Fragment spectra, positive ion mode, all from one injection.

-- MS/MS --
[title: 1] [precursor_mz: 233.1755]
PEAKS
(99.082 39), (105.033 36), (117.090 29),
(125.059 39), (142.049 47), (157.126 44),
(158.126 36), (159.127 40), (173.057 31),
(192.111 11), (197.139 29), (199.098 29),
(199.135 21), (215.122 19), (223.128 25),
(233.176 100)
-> The ion is C12H25O4+. A better scan would help confirm this. Elutes at 3.7 min.

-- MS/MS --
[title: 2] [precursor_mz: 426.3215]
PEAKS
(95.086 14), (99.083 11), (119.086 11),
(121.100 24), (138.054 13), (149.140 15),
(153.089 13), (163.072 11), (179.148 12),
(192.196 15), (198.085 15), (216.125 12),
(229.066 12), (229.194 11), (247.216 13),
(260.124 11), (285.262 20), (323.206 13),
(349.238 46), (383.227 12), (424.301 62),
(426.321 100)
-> Tentative composition C24H44NO5+. A better scan would help confirm this. Elutes at 4.6 min.

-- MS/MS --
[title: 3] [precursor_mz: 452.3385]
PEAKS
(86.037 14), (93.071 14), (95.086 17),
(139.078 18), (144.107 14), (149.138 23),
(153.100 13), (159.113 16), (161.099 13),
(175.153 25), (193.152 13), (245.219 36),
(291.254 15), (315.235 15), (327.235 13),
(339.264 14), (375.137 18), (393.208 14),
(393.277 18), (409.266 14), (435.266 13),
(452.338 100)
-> Tentative composition C26H46NO5+. A better scan would help confirm this. Some main peaks are unassigned, so the spectrum may be mixed. Elutes at 5.2 min.

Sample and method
Organism: Homo sapiens
Acquired on: maXis
Preparation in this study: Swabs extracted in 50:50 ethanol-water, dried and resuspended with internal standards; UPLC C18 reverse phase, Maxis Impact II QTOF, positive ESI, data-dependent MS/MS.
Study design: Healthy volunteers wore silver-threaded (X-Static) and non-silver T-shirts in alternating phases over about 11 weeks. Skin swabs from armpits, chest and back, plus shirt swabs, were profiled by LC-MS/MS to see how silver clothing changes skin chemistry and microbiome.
Time: Week 11
Material: skin swab, armpit
Clinical group: healthy
Method: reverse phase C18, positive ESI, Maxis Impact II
Data set: Lululemon clothes study
Keywords: clothes, beauty
MassIVE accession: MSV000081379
